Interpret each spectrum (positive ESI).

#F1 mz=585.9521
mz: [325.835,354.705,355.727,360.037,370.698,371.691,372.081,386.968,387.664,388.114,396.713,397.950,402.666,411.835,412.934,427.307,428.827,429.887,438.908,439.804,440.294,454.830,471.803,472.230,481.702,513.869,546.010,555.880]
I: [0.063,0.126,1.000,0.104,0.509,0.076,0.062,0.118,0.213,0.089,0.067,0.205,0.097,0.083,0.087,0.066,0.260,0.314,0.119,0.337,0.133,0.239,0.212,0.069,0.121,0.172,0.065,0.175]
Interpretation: Reads as inorganic or metal-containing ion. Retention 49.7 min.

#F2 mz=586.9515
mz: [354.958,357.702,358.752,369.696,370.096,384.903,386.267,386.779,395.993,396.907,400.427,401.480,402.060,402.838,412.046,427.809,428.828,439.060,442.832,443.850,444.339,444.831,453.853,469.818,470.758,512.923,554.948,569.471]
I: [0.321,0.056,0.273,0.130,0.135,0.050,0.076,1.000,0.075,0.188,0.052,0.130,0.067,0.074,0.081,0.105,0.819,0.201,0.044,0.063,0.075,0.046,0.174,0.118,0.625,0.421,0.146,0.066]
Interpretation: Reads as inorganic or metal-containing ion. Retention 49.7 min.

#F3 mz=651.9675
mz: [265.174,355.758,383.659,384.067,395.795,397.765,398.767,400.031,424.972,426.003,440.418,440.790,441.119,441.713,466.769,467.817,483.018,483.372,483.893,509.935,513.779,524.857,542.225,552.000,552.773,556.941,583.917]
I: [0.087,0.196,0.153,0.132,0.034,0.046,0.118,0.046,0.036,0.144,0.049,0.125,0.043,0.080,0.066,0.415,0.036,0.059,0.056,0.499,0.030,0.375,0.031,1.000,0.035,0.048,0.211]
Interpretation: Reads as inorganic or metal-containing ion. Retention 49.7 min.

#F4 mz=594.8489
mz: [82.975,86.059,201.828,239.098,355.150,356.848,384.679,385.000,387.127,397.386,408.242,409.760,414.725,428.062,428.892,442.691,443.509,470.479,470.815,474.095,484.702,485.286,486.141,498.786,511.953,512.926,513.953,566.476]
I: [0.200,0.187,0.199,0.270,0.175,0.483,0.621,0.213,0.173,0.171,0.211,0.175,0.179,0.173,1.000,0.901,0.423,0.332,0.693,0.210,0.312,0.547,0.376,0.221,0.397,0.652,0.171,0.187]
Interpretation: Reads as inorganic or metal-containing ion. Retention 49.7 min.

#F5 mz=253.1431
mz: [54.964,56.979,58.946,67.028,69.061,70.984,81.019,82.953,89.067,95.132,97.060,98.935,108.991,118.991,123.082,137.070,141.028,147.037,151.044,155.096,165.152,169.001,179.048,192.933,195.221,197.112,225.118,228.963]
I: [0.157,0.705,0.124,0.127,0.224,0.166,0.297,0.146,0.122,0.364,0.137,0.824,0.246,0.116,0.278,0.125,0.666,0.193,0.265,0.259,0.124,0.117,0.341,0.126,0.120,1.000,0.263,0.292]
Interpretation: No confident match or formula. Retention 49.8 min.

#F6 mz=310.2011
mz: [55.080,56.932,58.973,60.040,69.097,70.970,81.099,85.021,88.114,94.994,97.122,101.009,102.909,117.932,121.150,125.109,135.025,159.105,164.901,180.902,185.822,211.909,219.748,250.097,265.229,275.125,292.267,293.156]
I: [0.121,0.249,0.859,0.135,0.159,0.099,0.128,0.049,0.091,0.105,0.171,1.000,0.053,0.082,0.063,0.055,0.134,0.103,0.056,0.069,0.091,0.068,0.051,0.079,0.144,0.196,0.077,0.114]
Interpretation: Ion formula probably C17H28NO4+. Much of the strong signal is not assigned to this ion. Retention 49.8 min.

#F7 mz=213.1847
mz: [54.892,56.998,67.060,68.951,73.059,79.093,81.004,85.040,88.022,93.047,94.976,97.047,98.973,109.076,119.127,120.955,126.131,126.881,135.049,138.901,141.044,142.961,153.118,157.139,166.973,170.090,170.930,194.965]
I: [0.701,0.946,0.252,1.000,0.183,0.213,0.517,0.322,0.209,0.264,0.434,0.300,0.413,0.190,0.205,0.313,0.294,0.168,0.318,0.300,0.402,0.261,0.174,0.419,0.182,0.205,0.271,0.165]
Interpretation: Ion formula probably C13H25O2+. Much of the strong signal is not assigned to this ion. Retention 49.8 min.

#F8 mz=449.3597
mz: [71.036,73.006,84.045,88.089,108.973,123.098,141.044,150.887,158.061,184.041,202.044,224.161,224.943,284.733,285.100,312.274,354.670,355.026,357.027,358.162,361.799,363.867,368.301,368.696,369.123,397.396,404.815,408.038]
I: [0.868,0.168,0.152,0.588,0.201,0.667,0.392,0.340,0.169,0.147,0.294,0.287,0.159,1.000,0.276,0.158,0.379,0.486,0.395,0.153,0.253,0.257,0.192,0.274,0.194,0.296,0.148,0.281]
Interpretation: Ion formula probably C26H50NaO4+. This ion alone may not settle the call. Much of the strong signal is not assigned to this ion. Retention 49.7 min.

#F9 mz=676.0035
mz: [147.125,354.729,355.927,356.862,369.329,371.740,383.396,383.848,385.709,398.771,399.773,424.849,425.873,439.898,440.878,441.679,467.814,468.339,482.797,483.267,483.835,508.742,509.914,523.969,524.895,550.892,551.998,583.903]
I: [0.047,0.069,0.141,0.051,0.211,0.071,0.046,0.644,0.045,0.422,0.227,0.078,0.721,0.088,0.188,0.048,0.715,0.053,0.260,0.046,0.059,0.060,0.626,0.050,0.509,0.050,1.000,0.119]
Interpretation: Reads as inorganic or metal-containing ion. Retention 49.8 min.

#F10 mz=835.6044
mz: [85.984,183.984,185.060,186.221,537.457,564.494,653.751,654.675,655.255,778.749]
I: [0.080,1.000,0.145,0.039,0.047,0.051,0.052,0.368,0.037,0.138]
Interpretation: Ion formula probably C48H85NO8P+. The selected precursor is its M+1 isotope peak. Retention 49.7 min.

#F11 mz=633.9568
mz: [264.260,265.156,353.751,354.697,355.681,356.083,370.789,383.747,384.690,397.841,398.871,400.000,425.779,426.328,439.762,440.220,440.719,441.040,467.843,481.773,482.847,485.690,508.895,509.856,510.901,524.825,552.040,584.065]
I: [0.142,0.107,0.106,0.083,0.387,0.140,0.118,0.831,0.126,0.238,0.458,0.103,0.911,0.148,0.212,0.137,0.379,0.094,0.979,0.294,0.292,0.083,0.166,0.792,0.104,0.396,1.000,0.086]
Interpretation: Reads as inorganic or metal-containing ion. Retention 49.7 min.

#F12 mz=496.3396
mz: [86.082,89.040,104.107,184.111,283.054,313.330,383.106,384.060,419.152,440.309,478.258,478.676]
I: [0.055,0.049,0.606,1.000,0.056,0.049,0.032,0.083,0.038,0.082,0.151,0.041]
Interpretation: Ion formula probably C24H51NO7P+. Retention 49.8 min.
Peaks: 184.111 C13H14N+; 104.107 C5H14NO+

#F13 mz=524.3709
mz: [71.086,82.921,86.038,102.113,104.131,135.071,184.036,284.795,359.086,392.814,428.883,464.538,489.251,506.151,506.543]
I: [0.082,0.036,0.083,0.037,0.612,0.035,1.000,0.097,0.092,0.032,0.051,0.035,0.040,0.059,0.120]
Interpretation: Ion formula probably C26H55NO7P+. Retention 49.7 min.
Peaks: 184.036 C4H11NO5P+; 71.086 C5H11+

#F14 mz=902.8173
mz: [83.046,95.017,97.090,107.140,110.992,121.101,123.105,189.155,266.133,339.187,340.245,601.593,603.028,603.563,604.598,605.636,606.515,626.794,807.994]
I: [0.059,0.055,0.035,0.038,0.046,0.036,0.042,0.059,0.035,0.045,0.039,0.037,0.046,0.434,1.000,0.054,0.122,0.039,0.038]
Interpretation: Composition C57H108NO6+; not identified further. Retention 49.7 min.

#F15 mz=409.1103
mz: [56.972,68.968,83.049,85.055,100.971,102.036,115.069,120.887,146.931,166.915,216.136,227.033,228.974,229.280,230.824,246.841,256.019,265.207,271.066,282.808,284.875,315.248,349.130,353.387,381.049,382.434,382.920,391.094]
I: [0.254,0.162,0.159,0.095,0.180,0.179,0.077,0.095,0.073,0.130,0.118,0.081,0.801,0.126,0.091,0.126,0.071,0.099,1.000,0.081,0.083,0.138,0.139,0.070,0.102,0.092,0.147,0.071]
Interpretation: Not annotated. Retention 49.8 min.

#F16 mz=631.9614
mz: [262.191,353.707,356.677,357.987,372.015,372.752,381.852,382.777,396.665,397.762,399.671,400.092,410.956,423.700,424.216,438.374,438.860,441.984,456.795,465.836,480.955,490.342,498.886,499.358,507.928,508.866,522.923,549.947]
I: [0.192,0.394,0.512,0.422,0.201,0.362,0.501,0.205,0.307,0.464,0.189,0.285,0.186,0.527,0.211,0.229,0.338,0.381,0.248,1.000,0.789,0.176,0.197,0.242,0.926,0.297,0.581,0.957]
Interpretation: Reads as inorganic or metal-containing ion. Retention 49.7 min.

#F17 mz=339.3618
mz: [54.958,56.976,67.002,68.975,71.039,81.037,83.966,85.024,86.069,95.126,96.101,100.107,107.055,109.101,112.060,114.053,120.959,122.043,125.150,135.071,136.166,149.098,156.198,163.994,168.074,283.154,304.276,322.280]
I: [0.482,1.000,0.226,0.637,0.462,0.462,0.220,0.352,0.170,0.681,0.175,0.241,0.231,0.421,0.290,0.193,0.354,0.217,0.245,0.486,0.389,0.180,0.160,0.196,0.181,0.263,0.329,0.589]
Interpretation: Unassigned. Retention 49.7 min.

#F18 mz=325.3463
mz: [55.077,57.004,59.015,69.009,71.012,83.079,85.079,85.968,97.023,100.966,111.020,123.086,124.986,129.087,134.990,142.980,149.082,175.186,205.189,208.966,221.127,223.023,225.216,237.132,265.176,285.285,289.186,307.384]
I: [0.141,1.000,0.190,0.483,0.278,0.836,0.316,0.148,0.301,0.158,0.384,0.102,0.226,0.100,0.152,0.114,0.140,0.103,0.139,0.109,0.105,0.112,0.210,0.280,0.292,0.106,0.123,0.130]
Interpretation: Unknown. Retention 49.7 min.

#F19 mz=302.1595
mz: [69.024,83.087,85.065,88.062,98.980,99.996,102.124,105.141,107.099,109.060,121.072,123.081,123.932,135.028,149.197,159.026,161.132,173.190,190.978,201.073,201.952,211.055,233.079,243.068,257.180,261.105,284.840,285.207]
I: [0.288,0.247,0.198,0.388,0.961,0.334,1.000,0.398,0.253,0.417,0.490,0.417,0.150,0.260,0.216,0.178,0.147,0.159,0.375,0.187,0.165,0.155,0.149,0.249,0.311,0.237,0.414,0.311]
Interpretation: Composition C14H24NO6+; not identified further. A better scan would help confirm this. Much of the strong signal is not assigned to this ion. Retention 49.8 min.

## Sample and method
Species: Homo sapiens
MS platform: Orbitrap Eclipse
Material: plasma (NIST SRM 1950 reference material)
Method: MS/MS in quadrupole linear ion trap
Data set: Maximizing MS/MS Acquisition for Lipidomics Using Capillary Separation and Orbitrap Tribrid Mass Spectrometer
Keywords: lipidomics, nanoLC, tribrid instrument
MassIVE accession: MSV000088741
